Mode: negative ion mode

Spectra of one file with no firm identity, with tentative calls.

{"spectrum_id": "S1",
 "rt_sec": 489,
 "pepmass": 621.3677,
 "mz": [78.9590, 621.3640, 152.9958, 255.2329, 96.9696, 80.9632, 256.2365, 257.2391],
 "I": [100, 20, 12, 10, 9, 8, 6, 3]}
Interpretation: A weak lead: PA 28:2;O2, C31H57O10P, [M-H]-. What was isolated is the M+2 isotope of that ion. Confidence 0.62.

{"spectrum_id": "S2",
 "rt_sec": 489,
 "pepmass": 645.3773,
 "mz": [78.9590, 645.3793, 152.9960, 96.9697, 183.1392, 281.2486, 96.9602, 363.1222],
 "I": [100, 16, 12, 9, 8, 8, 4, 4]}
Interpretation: A weak lead: PA 30:3;O2, C33H59O10P, [M-H]-. Confidence 0.62.
Peaks:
- 78.9590 O3P-
- 96.9697 H2O4P-
- 152.9960 C3H6O5P-
- 183.1392 C11H19O2-
- 281.2486 C18H33O2-
- 645.3793 C33H58O10P- (precursor)

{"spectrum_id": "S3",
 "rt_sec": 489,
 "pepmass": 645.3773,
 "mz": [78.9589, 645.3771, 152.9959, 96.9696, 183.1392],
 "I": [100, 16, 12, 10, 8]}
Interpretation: A weak lead: PA 30:3;O2, C33H59O10P, [M-H]-. Confidence 0.62.
Peaks:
- 78.9589 O3P-
- 96.9696 H2O4P-
- 152.9959 C3H6O5P-
- 183.1392 C11H19O2-
- 645.3771 C33H58O10P- (precursor)

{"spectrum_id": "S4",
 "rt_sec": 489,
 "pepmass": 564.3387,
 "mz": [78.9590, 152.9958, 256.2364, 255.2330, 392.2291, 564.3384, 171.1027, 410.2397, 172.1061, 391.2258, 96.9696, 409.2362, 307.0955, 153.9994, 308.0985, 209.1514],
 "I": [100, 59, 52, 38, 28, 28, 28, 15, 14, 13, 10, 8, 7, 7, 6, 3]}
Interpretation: Ion formula C28H52O9P-; adduct and structure open. Likely class: Glycerophospholipids. What was isolated is the M+1 isotope of that ion. Confidence 0.97.

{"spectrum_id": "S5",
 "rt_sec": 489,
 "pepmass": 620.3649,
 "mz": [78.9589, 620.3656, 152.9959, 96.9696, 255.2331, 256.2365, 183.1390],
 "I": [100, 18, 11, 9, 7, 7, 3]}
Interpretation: A weak lead: PA 28:2;O2, C31H57O10P, [M-H]-. What was isolated is the M+1 isotope of that ion. Confidence 0.62.

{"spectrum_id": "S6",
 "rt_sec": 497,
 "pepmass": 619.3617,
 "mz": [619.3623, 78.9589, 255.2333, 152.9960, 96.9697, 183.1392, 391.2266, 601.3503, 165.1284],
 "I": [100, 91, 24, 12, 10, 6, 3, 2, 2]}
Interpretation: A weak lead: PA 28:2;O2, C31H57O10P, [M-H]-. Confidence 0.67.
Peaks:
- 78.9589 O3P-
- 96.9697 H2O4P-
- 152.9960 C3H6O5P-
- 183.1392 C11H19O2-
- 255.2333 C16H31O2-
- 619.3623 C31H56O10P- (precursor)

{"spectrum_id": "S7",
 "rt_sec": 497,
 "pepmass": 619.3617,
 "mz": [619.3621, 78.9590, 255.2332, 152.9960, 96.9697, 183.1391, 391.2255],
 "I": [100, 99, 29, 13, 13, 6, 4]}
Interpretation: A weak lead: PA 28:2;O2, C31H57O10P, [M-H]-. Confidence 0.67.
Peaks:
- 78.9590 O3P-
- 96.9697 H2O4P-
- 152.9960 C3H6O5P-
- 183.1391 C11H19O2-
- 255.2332 C16H31O2-
- 619.3621 C31H56O10P- (precursor)

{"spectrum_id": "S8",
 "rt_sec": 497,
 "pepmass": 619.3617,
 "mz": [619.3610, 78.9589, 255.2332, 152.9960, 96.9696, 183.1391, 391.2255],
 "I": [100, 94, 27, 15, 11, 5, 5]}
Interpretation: A weak lead: PA 28:2;O2, C31H57O10P, [M-H]-. Confidence 0.67.
Peaks:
- 78.9589 O3P-
- 96.9696 H2O4P-
- 152.9960 C3H6O5P-
- 183.1391 C11H19O2-
- 255.2332 C16H31O2-
- 391.2255 C19H36O6P-
- 619.3610 C31H56O10P- (precursor)
